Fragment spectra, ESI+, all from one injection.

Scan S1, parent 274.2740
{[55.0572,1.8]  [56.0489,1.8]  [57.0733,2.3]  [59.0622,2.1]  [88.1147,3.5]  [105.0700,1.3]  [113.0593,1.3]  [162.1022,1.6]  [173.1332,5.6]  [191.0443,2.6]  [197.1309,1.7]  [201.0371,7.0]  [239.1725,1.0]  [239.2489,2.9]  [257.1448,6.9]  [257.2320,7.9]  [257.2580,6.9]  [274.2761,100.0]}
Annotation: Ion formula probably C16H36NO2+. A better scan would help confirm this. Retention time: 2.2 min.

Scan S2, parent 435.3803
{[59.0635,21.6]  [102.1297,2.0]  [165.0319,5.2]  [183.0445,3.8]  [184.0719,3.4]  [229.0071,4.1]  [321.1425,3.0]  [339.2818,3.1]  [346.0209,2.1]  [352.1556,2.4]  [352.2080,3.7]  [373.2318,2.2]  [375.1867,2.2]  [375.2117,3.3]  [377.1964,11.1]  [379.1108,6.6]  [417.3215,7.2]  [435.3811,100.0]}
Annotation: Composition C23H51N2O5+; not identified further. Another ion of the same compound would help confirm this. Retention time: 2.2 min.

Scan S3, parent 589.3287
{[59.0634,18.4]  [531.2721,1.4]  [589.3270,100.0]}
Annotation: Ion formula probably C35H45N2O6+. Another ion of the same compound would help confirm this. Retention time: 2.2 min.

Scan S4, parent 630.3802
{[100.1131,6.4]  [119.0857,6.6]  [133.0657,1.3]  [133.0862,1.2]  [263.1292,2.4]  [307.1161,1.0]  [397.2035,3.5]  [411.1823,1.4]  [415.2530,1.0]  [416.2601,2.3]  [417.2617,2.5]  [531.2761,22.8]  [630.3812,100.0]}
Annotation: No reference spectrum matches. Candidate ion formulas, none certain: C39H52NO6+, score 0.14. Low-mass fragments fit 119.0857 C9H11+, 100.1131 C6H14N+. Retention time: 2.2 min.

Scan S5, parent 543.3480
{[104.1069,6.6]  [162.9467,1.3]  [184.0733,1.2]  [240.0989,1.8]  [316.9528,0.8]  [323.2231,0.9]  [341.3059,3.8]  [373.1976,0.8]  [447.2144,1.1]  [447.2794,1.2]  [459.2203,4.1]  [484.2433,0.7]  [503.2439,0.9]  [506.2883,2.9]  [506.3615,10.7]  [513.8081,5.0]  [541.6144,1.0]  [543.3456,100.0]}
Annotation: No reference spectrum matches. No confident formula. Low-mass fragments fit 104.1069 C5H14NO+. Possible markers: 104.1069 (choline). Retention time: 2.3 min.

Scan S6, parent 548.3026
{[104.1073,4.2]  [119.0862,27.6][C9H11+]  [133.0644,6.5][C9H9O+]  [263.1281,7.9][C15H19O4+]  [307.1195,4.0][C16H19O6+]  [343.3109,3.6]  [397.2017,10.3][C24H29O5+]  [411.1826,7.0][C24H27O6+]  [488.2823,11.9][C31H38NO4+ (loss of C2H4O2)]  [489.2872,53.2][C31H39NO4+•]  [531.2756,100.0][C33H39O6+ (loss of NH3)]  [548.2995,10.9][precursor]}
Annotation: Ion formula probably C33H42NO6+. A better scan would help confirm this. Retention time: 2.3 min.

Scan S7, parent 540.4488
{[89.0606,6.0]  [133.0858,12.6]  [177.1113,7.0]  [221.1383,1.7]  [239.1488,1.7]  [283.1752,2.1]  [327.2022,52.0][C14H31O8+]  [523.4214,10.2][C28H59O8+ (loss of NH3)]  [540.4479,100.0][precursor]}
Annotation: C28H62NO8+; most likely C28H58O8 as [M+NH4]+. No structure assigned. Retention time: 2.3 min.
Candidates for C28H58O8 [M+NH4]+, with the chance of each: CCCCCCCCCCCCCCOCCOCCOCCOCCOCCOCCOCCO (0.26) | CCCCCCCCCCCCC(C)OCCOCCOCCOCCOCCOCCOCCO (in silico) (0.06) | something else (0.68)

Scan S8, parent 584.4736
{[89.0607,3.2][C4H9O2+]  [133.0862,7.2][C6H13O3+]  [177.1122,4.4][C8H17O4+]  [184.0735,1.6]  [219.1749,2.7][C15H23O+]  [220.1778,2.2]  [221.1388,1.2]  [283.1752,1.0]  [327.2030,1.5][C14H31O8+]  [371.2292,31.2][C16H35O9+]  [508.3682,1.8]  [525.3757,4.1]  [526.3792,25.4]  [554.3356,2.2]  [567.4484,6.3][C30H63O9+ (loss of NH3)]  [584.4755,100.0][precursor]}
Annotation: [M+NH4]+ of C30H62O9; a weak lead is CCCCCCCCCCCCCCOCCOCCOCCOCCOCCOCCOCCOCCO or something close to it. Class: Organooxygen compounds. Retention time: 2.4 min.
Candidates for C30H62O9 [M+NH4]+, with the chance of each: CCCCCCCCCCCCCCOCCOCCOCCOCCOCCOCCOCCOCCO (0.39) | CCCCCCCCCCCCC(C)OCCOCCOCCOCCOCCOCCOCCOCCO (in silico) (0.05) | something else (0.56)

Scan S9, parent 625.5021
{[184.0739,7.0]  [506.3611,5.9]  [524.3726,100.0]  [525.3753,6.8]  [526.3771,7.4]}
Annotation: Ion formula probably C32H69N2O9+. Another ion of the same compound would help confirm this. Some main peaks are unassigned, so the spectrum may be mixed. Retention time: 2.4 min.

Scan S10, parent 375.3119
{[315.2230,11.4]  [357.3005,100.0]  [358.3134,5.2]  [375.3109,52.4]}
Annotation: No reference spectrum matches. Candidate ion formulas, none certain: C21H43O5+, score 0.80; C22H39N4O+, score 0.20. If right, neutral C21H42O5, [M+H]+. Mass differences fit H2O to 357.3005. Retention time: 2.5 min.

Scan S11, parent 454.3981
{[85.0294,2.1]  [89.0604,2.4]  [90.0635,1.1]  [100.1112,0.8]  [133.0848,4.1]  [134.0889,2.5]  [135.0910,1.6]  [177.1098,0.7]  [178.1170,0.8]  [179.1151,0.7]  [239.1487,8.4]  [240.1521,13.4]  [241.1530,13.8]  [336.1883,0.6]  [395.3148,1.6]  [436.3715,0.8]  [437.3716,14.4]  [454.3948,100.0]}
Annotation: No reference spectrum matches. No confident formula. Mass differences fit NH3 to 437.3716. Low-mass fragments fit 100.1112 C6H14N+, 89.0604 C4H9O2+, 85.0294 C4H5O2+. Possible markers: 89.0604 (polyethylene glycol unit). Retention time: 2.5 min.

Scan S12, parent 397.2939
{[91.0577,1.0]  [100.1114,0.8]  [107.0857,1.2][C8H11+]  [119.0853,15.1][C9H11+]  [133.0637,3.5]  [133.1032,1.0]  [135.0830,2.3]  [157.0967,0.8]  [171.1180,1.4][C13H15+]  [173.1030,1.4]  [199.1110,0.9]  [216.9522,1.9]  [263.1275,3.6]  [277.1110,1.1]  [288.2483,0.7]  [315.2178,1.9]  [352.3275,1.6]  [397.2933,100.0][precursor]}
Annotation: C21H42NaO5+; most likely C21H42O5 as [M+Na]+. No structure assigned. Another ion of the same compound would help confirm this. Retention time: 2.5 min.

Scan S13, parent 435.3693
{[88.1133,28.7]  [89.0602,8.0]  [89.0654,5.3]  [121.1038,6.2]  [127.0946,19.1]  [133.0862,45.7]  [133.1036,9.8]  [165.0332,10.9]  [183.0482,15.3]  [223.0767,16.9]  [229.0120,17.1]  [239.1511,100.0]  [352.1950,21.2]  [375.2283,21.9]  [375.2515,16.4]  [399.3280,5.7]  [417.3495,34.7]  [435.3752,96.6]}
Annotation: Ion formula probably C24H51O6+. Retention time: 2.5 min.

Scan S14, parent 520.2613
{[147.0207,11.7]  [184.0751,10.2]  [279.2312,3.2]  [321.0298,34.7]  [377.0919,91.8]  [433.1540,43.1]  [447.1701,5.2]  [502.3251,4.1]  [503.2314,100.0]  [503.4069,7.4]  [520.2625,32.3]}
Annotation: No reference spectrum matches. Candidate ion formulas, none certain: C28H39N3NaO3S+, score 0.16; C30H35FN3O4+, score 0.12. Mass differences fit NH3 to 503.2314. Retention time: 2.5 min.

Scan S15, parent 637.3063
{[337.0265,8.1]  [393.0890,8.3][C15H23O8P2+]  [469.1206,5.5][C21H27O8P2+]  [525.1830,26.7][C25H35O8P2+]  [581.2449,72.1][C29H43O8P2+ (loss of C4H8)]  [637.3065,100.0][precursor]}
Annotation: Ion formula probably C33H51O8P2+. Another ion of the same compound would help confirm this. Retention time: 2.6 min.

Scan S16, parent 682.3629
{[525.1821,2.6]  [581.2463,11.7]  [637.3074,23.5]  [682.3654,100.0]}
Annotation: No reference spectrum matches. Candidate ion formulas, none certain: C31H56NO15+, score 0.17. Mass differences fit C2H7N to 637.3074. Retention time: 2.6 min.

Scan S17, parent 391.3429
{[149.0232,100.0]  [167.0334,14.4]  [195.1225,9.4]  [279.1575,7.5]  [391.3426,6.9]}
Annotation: Ion formula probably C22H47O5+. The call may need more than this one scan. Retention time: 2.6 min.

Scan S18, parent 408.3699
{[89.0605,15.7]  [133.0861,19.7]  [151.0970,3.9]  [177.1115,5.5]  [195.1231,100.0][C8H19O5+]  [391.3428,69.4][C22H47O5+ (loss of NH3)]  [408.3698,53.2][precursor]}
Annotation: [M+NH4]+ of C22H46O5; a weak lead is 2-[2-[2-(2-tetradecoxyethoxy)ethoxy]ethoxy]ethanol, CCCCCCCCCCCCCCOCCOCCOCCOCCO or something close to it. Class: Organooxygen compounds. Retention time: 2.6 min.
Candidates for C22H46O5 [M+NH4]+, with the chance of each: 2-[2-[2-(2-tetradecoxyethoxy)ethoxy]ethoxy]ethanol, CCCCCCCCCCCCCCOCCOCCOCCOCCO (0.51) | something else (0.49)

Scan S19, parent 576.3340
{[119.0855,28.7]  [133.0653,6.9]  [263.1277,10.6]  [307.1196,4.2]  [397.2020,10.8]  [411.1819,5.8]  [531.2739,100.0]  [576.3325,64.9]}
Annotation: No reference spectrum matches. No confident formula. Mass differences fit C2H7N to 531.2739. Low-mass fragments fit 119.0855 C9H11+. Retention time: 2.6 min.

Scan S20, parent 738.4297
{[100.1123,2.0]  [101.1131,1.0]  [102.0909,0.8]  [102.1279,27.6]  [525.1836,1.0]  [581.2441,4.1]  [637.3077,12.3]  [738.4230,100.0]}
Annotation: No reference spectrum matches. Candidate ion formulas, none certain: C35H64NO15+, score 0.29. Low-mass fragments fit 102.1279 C6H16N+, 100.1123 C6H14N+. Retention time: 2.6 min.

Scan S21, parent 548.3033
{[119.0861,34.1][C9H11+]  [133.0650,7.4][C9H9O+]  [263.1285,10.6][C15H19O4+]  [307.1192,4.0][C16H19O6+]  [397.2031,11.6][C24H29O5+]  [411.1819,7.0][C24H27O6+]  [531.2758,100.0][C33H39O6+ (loss of NH3)]  [548.3040,7.7][precursor]}
Annotation: C33H42NO6+; most likely C33H38O6 as [M+NH4]+. No structure assigned. Retention time: 2.6 min.

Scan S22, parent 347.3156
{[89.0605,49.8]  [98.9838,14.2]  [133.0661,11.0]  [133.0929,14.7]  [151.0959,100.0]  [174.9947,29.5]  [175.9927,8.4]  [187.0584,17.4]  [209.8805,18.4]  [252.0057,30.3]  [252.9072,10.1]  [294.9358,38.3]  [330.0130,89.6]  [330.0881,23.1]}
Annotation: [M+H]+ of C20H42O4; a weak lead is 2-[2-(2-tetradecoxyethoxy)ethoxy]ethanol, CCCCCCCCCCCCCCOCCOCCOCCO or something close to it. Retention time: 2.7 min.

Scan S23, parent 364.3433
{[89.0605,24.1]  [133.0860,8.1]  [151.0967,100.0][C6H15O4+]  [347.3170,39.3][C20H43O4+ (loss of NH3)]  [364.3428,46.9][precursor]}
Annotation: Likely 2-[2-(2-tetradecoxyethoxy)ethoxy]ethanol, CCCCCCCCCCCCCCOCCOCCOCCO or a close isomer (C20H42O4, [M+NH4]+). Class: Organooxygen compounds. Retention time: 2.7 min.
Candidates for C20H42O4 [M+NH4]+, with the chance of each: 2-[2-(2-tetradecoxyethoxy)ethoxy]ethanol, CCCCCCCCCCCCCCOCCOCCOCCO (0.72) | something else (0.28)

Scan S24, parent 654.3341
{[337.0246,4.3]  [393.0877,5.2][C15H23O8P2+]  [469.1193,3.8]  [525.1809,13.0][C25H35O8P2+]  [581.2428,32.9][C29H43O8P2+ (loss of C4H11N)]  [637.3056,100.0][C33H51O8P2+ (loss of NH3)]  [654.3317,11.9][precursor]}
Annotation: [M+NH4]+ of C33H50O8P2; best candidate, uncertain: CC(C)(C)c1ccc(OP2(=O)OCC3(CO2)COP(=O)(Oc2ccc(C(C)(C)C)cc2C(C)(C)C)OC3)c(C(C)(C)C)c1. Retention time: 2.7 min.
Candidates for C33H50O8P2 [M+NH4]+, with the chance of each: CC(C)(C)c1ccc(OP2(=O)OCC3(CO2)COP(=O)(Oc2ccc(C(C)(C)C)cc2C(C)(C)C)OC3)c(C(C)(C)C)c1 (0.63) | something else (0.37)

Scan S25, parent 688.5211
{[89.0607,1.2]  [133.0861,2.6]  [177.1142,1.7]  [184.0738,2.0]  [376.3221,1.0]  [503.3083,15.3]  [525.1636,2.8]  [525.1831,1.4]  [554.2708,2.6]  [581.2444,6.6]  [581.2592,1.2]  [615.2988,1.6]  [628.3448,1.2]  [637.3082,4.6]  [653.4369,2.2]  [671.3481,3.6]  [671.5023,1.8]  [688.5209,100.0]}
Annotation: Ion formula probably C34H74NO12+. The call may need more than this one scan. Retention time: 2.7 min.

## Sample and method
Source: Rattus norvegicus
Sample: method: RP LC-QTOF; sex: Male; time: 4 week of age; strain: high capacity runner (HCR); material: plasma; treatment: untrained control
Title: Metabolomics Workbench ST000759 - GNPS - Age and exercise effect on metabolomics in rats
